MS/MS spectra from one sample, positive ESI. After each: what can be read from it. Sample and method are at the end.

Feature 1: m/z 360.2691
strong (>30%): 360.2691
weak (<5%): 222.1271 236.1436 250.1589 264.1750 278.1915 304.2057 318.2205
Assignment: Neutral losses: C4H8 to 304.2057. Fragments: 264.1750 C19H22N+, 250.1589 C18H20N+, 236.1436 C17H18N+. Likely formula C26H33N ([M+H]+, ion C26H34N+). Estimated probability 0.85. Retention 874 s.

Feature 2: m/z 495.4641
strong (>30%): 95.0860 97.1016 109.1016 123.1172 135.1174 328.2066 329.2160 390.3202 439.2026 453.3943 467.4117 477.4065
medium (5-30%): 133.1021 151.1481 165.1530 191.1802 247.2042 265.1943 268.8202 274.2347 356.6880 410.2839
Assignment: By mass alone: 123.1172 C9H15+, 97.1016 C7H13+, 95.0860 C7H11+. Formula: undetermined. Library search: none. Retention 887 s.

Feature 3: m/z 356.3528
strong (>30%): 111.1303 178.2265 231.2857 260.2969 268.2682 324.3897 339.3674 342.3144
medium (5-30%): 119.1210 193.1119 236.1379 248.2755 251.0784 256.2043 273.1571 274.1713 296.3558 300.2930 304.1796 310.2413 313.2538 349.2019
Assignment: Ion formula probably C22H46NO2+. Much of the strong signal is not assigned to this ion. Retention 880 s.

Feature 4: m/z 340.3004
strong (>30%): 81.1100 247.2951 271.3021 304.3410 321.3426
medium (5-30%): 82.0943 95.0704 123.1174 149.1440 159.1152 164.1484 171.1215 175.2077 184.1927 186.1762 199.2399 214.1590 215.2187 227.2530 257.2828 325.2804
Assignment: Composition C24H38N+; not identified further. This scan alone may not settle the call. Much of the strong signal is not assigned to this ion. Retention 875 s.

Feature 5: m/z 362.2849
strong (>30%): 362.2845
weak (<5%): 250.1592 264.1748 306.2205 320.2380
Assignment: Neutral losses: C3H6 to 320.2380. Assigned ions: 320.2380 C23H30N+, 264.1748 C19H22N+, 250.1592 C18H20N+. Composition C26H36N+; not identified further. Estimated probability 1.00. Retention 880 s.

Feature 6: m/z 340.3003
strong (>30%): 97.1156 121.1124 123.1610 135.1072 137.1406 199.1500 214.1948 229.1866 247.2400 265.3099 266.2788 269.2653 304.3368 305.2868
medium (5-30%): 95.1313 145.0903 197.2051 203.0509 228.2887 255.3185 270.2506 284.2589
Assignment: Composition C24H38N+; not identified further. This scan alone may not settle the call. Much of the strong signal is not assigned to this ion. Retention 885 s.

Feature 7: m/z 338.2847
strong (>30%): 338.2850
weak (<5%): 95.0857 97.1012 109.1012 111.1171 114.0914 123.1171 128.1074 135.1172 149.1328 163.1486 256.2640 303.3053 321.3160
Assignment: By mass alone: 111.1171 C8H15+, 97.1012 C7H13+, 95.0857 C7H11+. Formula: undetermined. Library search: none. Retention 875 s.

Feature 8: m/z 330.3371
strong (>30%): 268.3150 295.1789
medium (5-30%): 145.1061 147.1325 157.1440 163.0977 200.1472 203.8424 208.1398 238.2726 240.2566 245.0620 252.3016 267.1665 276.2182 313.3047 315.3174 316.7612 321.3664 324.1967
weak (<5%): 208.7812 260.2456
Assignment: Ion formula probably C20H44NO2+. Retention 877 s.

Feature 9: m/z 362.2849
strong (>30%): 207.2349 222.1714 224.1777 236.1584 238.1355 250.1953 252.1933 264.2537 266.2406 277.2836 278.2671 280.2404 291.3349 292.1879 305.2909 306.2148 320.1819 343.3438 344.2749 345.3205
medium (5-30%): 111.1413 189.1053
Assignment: Composition C26H36N+; not identified further. This scan alone may not settle the call. Much of the strong signal is not assigned to this ion. Retention 881 s.

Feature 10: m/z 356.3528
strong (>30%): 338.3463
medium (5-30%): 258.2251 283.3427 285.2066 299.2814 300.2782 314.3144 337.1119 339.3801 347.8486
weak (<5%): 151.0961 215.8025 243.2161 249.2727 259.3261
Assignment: Ion formula probably C22H46NO2+. Retention 870 s.

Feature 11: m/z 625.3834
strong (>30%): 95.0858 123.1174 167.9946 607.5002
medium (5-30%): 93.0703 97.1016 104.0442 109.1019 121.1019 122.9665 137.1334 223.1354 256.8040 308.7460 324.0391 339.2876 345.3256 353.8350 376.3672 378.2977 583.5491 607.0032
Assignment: By mass alone: 123.1174 C9H15+, 97.1016 C7H13+, 95.0858 C7H11+. Formula: undetermined. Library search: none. Retention 859 s.

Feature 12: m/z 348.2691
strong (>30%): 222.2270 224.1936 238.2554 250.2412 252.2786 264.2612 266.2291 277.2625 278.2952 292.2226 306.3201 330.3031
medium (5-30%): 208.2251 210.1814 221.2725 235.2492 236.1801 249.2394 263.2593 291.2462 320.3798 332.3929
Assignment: Composition C25H34N+; not identified further. This scan alone may not settle the call. Much of the strong signal is not assigned to this ion. Retention 872 s.

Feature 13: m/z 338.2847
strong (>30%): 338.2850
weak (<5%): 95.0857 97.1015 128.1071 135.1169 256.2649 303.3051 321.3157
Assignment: By mass alone: 135.1169 C10H15+, 128.1071 C7H14NO+, 97.1015 C7H13+. Formula: undetermined. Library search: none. Retention 885 s.

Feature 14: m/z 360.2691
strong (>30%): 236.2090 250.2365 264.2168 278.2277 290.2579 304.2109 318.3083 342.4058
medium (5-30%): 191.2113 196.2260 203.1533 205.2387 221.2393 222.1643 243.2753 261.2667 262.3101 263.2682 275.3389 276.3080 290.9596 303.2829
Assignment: Composition C26H34N+; not identified further. This scan alone may not settle the call. Much of the strong signal is not assigned to this ion. Retention 874 s.

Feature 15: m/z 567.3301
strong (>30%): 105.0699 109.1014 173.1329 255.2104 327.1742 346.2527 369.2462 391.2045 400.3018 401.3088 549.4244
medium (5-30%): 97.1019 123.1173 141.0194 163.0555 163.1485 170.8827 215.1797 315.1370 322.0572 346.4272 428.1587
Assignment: Ion formula probably C29H52KO8+. This ion alone may not settle the call. Retention 861 s.

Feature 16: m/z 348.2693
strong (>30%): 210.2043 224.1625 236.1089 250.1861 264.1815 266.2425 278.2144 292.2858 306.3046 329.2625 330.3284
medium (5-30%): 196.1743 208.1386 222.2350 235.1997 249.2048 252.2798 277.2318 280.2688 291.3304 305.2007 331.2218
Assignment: Composition C25H34N+; not identified further. This scan alone may not settle the call. Much of the strong signal is not assigned to this ion. Retention 883 s.

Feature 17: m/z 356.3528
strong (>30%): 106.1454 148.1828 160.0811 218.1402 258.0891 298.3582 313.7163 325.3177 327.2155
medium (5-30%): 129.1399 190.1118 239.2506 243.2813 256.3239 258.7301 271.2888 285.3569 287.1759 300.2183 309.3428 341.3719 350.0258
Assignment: Ion formula probably C22H46NO2+. Much of the strong signal is not assigned to this ion. Retention 862 s.

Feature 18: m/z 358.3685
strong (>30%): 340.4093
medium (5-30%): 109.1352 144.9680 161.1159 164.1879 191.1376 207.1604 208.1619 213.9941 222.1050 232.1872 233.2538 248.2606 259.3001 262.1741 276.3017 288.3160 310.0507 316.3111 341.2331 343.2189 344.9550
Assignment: Ion formula probably C22H48NO2+. Much of the strong signal is not assigned to this ion. Retention 882 s.

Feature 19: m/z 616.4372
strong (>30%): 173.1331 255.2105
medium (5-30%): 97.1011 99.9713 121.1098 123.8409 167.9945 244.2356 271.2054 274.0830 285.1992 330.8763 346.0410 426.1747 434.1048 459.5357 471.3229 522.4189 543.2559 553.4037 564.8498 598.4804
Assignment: By mass alone: 173.1331 C13H17+, 97.1011 C7H13+. Formula: undetermined. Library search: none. Retention 878 s.

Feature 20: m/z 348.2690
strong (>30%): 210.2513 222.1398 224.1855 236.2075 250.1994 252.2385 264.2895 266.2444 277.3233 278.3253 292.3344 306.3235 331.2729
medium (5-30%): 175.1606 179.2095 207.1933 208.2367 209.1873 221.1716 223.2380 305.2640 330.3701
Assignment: Composition C25H34N+; not identified further. This scan alone may not settle the call. Much of the strong signal is not assigned to this ion. Retention 860 s.

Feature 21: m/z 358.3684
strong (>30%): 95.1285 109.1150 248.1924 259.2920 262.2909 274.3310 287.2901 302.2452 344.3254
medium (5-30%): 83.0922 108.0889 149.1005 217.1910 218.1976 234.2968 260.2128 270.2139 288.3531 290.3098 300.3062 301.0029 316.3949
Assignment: Ion formula probably C22H48NO2+. Much of the strong signal is not assigned to this ion. Retention 873 s.

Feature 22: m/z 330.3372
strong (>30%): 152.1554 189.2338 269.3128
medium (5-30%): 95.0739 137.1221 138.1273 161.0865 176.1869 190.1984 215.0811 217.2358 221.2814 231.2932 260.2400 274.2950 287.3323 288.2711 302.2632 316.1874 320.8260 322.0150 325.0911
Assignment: Neutral losses: HNCO to 287.3323. Ion formula probably C20H44NO2+. Much of the strong signal is not assigned to this ion. Retention 887 s.

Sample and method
Sample origin: Homo sapiens
Instrument: LTQ Orbitrap Velos
Preparation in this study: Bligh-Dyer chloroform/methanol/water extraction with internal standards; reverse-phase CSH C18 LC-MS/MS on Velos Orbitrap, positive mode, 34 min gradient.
Strain: HEK293T
Treatment: viral protein NSP5 C145A mutant plasmid
Time: 48 h
Material: cells
Title: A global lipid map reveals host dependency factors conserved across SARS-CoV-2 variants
